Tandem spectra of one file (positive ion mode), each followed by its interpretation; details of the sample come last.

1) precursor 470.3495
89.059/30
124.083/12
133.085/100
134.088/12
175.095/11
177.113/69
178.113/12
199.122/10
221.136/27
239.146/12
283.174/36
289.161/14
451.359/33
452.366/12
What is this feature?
By mass alone: 89.059 C4H9O2+. Often a marker: 89.059 (polyethylene glycol unit); isomers are possible. Elutes at 7.2 min.

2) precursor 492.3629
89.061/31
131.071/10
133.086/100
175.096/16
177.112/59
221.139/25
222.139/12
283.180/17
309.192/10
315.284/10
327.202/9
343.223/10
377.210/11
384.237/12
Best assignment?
By mass alone: 133.086 C6H13O3+, 131.071 C6H11O3+. Often a marker: 133.086 (polyethylene glycol unit); isomers are possible. Elutes at 7.2 min.

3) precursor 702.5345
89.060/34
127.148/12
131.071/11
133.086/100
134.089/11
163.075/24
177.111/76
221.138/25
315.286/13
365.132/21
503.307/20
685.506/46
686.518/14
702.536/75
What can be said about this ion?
Tentatively CCCCCCCCCCCCCOCCOCCOCCOCCOCCOCCOCCOCCOCCOCCOCCO or a related isomer (C35H72O12, [M+NH4]+). Elutes at 7.3 min.
Possible structures for C35H72O12 [M+NH4]+ (probability): CCCCCCCCCCCCCOCCOCCOCCOCCOCCOCCOCCOCCOCCOCCOCCO (41%); CC(C)CCCCCCCCCCOCCOCCOCCOCCOCCOCCOCCOCCOCCOCCOCCO (7%); something else (52%)
Peak assignments: 702.536: C35H76NO12+ precursor; 685.506: C35H73O12+ loss of NH3; 503.307: C22H47O12+; 221.138: C10H21O5+; 177.111: C8H17O4+; 163.075: C10H11O2+; 133.086: C6H13O3+; 127.148: C9H19+; 89.060: C4H9O2+

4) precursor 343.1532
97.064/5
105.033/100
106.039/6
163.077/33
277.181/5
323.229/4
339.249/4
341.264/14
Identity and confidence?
Tentatively Di(propylene glycol) dibenzoate, CC(COCC(C)OC(=O)c1ccccc1)OC(=O)c1ccccc1 or a related isomer (C20H22O5, [M+H]+). Elutes at 7.3 min.
Possible structures for C20H22O5 [M+H]+ (probability): Di(propylene glycol) dibenzoate, CC(COCC(C)OC(=O)c1ccccc1)OC(=O)c1ccccc1 (25%); something else (75%)
Peak assignments: 105.033: C7H5O+; 97.064: C6H9O+

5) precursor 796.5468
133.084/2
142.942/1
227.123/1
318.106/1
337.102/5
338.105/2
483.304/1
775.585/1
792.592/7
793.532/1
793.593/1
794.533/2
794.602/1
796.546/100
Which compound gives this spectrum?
Ion formula probably C44H79NO9P+. This scan alone may not settle the call. Elutes at 7.3 min.

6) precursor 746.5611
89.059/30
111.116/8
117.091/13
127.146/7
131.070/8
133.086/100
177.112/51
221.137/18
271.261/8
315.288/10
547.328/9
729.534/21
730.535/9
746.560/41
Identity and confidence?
Ion formula probably C37H80NO13+. Elutes at 7.3 min.
Possible structures for C37H76O13 [M+NH4]+ (probability): CCCCCCCCCCCCCOCCOCCOCCOCCOCCOCCOCCOCCOCCOCCOCCOCCO (28%); CC(C)CCCCCCCCCCOCCOCCOCCOCCOCCOCCOCCOCCOCCOCCOCCOCCO (4%); CCCCCCC(CCCCC)COCCOCCOCCOCCOCCOCCOCCOCCOCCOCCOCCOCCO (3%); something else (65%)
Peak assignments: 746.560: C37H80NO13+ precursor; 729.534: C37H77O13+ loss of NH3; 547.328: C24H51O13+; 315.288: C19H39O3+; 271.261: C17H35O2+; 221.137: C10H21O5+; 177.112: C8H17O4+; 133.086: C6H13O3+; 131.070: C6H11O3+; 117.091: C6H13O2+; 111.116: C8H15+; 89.059: C4H9O2+

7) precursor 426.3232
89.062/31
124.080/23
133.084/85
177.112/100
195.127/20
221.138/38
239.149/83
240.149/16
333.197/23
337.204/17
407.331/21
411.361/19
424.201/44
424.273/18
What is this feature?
No annotation. Elutes at 7.3 min.

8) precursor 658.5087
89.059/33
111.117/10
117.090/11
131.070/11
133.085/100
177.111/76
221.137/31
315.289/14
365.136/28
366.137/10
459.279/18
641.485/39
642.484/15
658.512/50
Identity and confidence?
Tentatively C13-Alcohol-10-ethoxylate, CCCCCCCCCCCCCOCCOCCOCCOCCOCCOCCOCCOCCOCCOCCO or a related isomer (C33H68O11, [M+NH4]+). Elutes at 7.4 min.
Possible structures for C33H68O11 [M+NH4]+ (probability): C13-Alcohol-10-ethoxylate, CCCCCCCCCCCCCOCCOCCOCCOCCOCCOCCOCCOCCOCCOCCO (40%); CC(C)CCCCCCCCCCOCCOCCOCCOCCOCCOCCOCCOCCOCCOCCO (7%); something else (53%)
Peak assignments: 658.512: C33H72NO11+ precursor; 641.485: C33H69O11+ loss of NH3; 459.279: C20H43O11+; 315.289: C19H39O3+; 221.137: C10H21O5+; 177.111: C8H17O4+; 133.085: C6H13O3+; 131.070: C6H11O3+; 111.117: C8H15+; 89.059: C4H9O2+

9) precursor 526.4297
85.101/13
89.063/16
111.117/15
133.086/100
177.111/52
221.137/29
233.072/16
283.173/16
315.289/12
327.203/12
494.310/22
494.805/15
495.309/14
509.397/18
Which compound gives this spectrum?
Ion formula probably C27H60NO8+. Elutes at 7.4 min.
Possible structures for C27H56O8 [M+NH4]+ (probability): CCCCCCCCCCCCCOCCOCCOCCOCCOCCOCCOCCO (7%); CC(C)CCCCCCCCCCOCCOCCOCCOCCOCCOCCOCCO (4%); something else (89%)
Peak assignments: 283.173: C12H27O7+; 111.117: C8H15+; 85.101: C6H13+

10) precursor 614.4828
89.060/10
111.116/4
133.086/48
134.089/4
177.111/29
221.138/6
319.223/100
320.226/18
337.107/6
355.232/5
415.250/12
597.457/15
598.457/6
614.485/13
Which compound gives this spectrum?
C31H68NO10+; most likely C31H64O10 as [M+NH4]+. No structure assigned. Much of the strong signal is not assigned to this ion. Elutes at 7.4 min.

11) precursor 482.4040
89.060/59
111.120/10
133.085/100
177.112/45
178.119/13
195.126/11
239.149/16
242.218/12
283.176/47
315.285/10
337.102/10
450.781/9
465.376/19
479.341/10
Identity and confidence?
C25H56NO7+; most likely C25H52O7 as [M+NH4]+. No structure assigned. This scan alone may not settle the call. Elutes at 7.5 min.
Possible structures for C25H52O7 [M+NH4]+ (probability): CCCCCCCCCCCCCOCCOCCOCCOCCOCCOCCO (30%); CC(C)CCCCCCCCCCOCCOCCOCCOCCOCCOCCO (11%); something else (59%)
Peak assignments: 465.376: C25H53O7+ loss of NH3; 239.149: C10H23O6+

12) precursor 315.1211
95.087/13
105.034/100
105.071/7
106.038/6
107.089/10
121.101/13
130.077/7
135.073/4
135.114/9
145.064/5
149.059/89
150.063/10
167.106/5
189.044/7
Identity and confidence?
Tentatively Diethylene glycol dibenzoate, O=C(OCCOCCOC(=O)c1ccccc1)c1ccccc1 (C18H18O5, [M+H]+). Likely class: Benzene and substituted derivatives. Elutes at 7.5 min.
Possible structures for C18H18O5 [M+H]+ (probability): Diethylene glycol dibenzoate, O=C(OCCOCCOC(=O)c1ccccc1)c1ccccc1 (52%); 2-[2-(2-benzoyloxyethoxy)ethyl]benzoic acid, O=C(OCCOCCc1ccccc1C(=O)O)c1ccccc1 (7%); something else (41%)
Peak assignments: 167.106: C10H15O2+; 149.059: C9H9O2+; 145.064: C10H9O+; 121.101: C9H13+; 105.034: C7H5O+

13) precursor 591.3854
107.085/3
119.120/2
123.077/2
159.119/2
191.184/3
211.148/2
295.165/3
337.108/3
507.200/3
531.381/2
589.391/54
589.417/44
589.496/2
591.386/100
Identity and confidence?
Ion formula probably C29H60KO9+. Another ion of the same compound would help confirm this. Elutes at 7.6 min.

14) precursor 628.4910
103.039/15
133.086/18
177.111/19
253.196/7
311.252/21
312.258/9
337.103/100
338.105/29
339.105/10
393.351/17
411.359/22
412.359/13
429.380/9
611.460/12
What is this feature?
By mass alone: 133.086 C6H13O3+, 103.039 C4H7O3+. Often a marker: 133.086 (polyethylene glycol unit); isomers are possible. Elutes at 7.7 min.

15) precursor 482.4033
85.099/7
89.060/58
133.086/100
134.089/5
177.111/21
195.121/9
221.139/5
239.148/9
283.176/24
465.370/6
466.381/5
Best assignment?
C25H56NO7+; most likely C25H52O7 as [M+NH4]+. No structure assigned. This scan alone may not settle the call. Elutes at 7.7 min.
Possible structures for C25H52O7 [M+NH4]+ (probability): CCCCCCCCCCCCCOCCOCCOCCOCCOCCOCCO (22%); CCCCCCCCCCCC(C)OCCOCCOCCOCCOCCOCCO (in silico) (6%); something else (72%)
Peak assignments: 283.176: C12H27O7+; 239.148: C10H23O6+

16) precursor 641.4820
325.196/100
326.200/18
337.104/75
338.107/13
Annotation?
Ion formula probably C33H69O11+. This scan alone may not settle the call. Elutes at 7.7 min.

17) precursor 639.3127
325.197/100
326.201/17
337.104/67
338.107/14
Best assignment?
Formula candidates: C34H48NaO10+ 0.19. Elutes at 7.8 min.

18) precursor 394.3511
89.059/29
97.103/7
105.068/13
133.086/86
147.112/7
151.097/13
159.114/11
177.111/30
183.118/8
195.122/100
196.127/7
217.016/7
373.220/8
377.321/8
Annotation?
C21H48NO5+; most likely C21H44O5 as [M+NH4]+. No structure assigned. Likely class: Organooxygen compounds. Elutes at 7.8 min.
Possible structures for C21H44O5 [M+NH4]+ (probability): 2-[2-[2-(2-tridecoxyethoxy)ethoxy]ethoxy]ethanol, CCCCCCCCCCCCCOCCOCCOCCOCCO (38%); something else (62%)
Peak assignments: 195.122: C8H19O5+; 151.097: C6H15O4+

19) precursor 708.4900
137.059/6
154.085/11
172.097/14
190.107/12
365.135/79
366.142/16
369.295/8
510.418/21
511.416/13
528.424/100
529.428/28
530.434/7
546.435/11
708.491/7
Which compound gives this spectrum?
Losses from the precursor: C6H10O5 to 546.435. By mass alone: 172.097 C8H14NO3+. Elutes at 7.9 min.

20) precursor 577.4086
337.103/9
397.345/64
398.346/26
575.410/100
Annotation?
Ion formula probably C34H57O7+. This scan alone may not settle the call. Much of the strong signal is not assigned to this ion. Elutes at 7.9 min.

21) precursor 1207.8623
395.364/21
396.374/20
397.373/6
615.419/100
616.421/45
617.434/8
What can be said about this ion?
Ion formula probably C70H120NaO14+. Much of the strong signal is not assigned to this ion. Elutes at 8.0 min.

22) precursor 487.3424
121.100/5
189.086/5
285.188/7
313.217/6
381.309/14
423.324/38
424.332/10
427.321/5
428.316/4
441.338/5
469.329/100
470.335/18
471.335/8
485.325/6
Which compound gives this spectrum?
C30H47O5+; most likely C30H46O5 as [M+H]+. No structure assigned. This scan alone may not settle the call. Elutes at 8.1 min.
Peak assignments: 469.329: C30H45O4+ loss of H2O; 427.321: C28H43O3+ loss of C2H4O2; 423.324: C29H43O2+ loss of CH2O2 + H2O

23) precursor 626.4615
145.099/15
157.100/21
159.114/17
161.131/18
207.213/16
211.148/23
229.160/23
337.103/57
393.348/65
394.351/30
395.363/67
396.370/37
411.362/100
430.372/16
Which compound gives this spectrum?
By mass alone: 161.131 C12H17+, 157.100 C12H13+. Elutes at 8.2 min.

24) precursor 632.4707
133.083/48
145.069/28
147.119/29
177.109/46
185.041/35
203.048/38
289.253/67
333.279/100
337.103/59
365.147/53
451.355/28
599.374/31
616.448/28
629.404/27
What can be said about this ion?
Not annotated. Elutes at 8.2 min.

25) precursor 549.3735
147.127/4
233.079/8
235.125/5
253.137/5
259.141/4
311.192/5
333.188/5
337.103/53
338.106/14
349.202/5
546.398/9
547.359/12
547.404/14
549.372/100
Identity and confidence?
Ion formula probably C30H54NaO7+. Another ion of the same compound would help confirm this. Elutes at 8.2 min.

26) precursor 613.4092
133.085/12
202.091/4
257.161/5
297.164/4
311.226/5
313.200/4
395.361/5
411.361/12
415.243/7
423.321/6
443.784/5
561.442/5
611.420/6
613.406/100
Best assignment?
Ion formula probably C35H58NaO7+. This scan alone may not settle the call. Elutes at 8.3 min.

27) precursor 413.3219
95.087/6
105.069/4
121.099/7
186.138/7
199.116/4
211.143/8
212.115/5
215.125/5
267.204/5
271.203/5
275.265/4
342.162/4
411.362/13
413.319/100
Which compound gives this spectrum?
By mass alone: 105.069 C8H9+. Elutes at 8.3 min.

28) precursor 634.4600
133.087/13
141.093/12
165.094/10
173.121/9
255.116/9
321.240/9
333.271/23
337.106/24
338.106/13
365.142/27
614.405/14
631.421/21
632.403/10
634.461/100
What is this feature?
No confident match or formula. Elutes at 8.3 min.

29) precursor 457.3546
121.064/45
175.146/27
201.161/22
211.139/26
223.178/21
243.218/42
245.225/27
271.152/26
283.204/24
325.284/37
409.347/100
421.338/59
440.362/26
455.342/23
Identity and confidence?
Not annotated. Elutes at 8.3 min.

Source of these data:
Sample origin: Homo sapiens
Instrument: maXis
Study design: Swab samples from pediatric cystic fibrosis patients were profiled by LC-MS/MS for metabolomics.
Clinical group: pediatric cystic fibrosis
Method: maXis LC-MS/MS
Data set: Pediatric CF samples
Keywords: Cystic fibrosis, pediatric
